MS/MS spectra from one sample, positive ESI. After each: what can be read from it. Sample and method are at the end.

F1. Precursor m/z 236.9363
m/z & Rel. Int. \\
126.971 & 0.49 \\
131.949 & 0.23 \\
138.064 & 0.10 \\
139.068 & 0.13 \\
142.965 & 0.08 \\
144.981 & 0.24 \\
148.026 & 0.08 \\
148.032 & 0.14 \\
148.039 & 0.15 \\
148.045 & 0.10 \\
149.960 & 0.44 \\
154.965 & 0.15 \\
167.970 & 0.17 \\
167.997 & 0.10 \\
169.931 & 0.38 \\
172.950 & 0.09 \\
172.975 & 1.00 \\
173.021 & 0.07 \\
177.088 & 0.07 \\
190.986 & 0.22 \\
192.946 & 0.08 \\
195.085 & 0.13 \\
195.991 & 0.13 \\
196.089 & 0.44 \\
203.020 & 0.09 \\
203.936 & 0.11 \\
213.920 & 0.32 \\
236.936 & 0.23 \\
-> Likely inorganic or metal-containing ion. RT 3.6 min.

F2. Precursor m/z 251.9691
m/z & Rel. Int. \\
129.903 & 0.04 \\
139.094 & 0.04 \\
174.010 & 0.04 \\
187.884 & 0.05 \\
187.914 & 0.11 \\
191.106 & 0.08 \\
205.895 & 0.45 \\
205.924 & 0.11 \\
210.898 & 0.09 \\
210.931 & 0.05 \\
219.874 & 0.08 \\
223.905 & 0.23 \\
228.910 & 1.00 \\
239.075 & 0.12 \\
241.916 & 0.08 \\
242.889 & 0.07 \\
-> Likely inorganic or metal-containing ion. RT 3.5 min.

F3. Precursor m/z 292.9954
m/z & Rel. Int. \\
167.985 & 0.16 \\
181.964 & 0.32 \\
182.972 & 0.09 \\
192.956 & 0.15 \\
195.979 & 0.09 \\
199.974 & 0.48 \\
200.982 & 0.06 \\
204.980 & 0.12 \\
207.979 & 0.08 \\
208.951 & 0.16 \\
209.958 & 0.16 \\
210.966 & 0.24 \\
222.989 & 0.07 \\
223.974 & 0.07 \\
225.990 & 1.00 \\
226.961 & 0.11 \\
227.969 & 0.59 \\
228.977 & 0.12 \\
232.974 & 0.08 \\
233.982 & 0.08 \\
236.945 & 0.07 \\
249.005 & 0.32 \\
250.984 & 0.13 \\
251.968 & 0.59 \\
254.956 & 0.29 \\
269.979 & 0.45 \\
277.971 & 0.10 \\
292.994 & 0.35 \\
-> Likely inorganic or metal-containing ion. RT 3.5 min.

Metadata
Acquired on: Orbitrap Fusion
Preparation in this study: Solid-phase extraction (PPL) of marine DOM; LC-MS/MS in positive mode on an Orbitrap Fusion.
Run type: pooled QC
Method: positive mode MS2, Orbitrap Fusion
Title: DOM Interlab-LCMS 2021 - lab20
Repository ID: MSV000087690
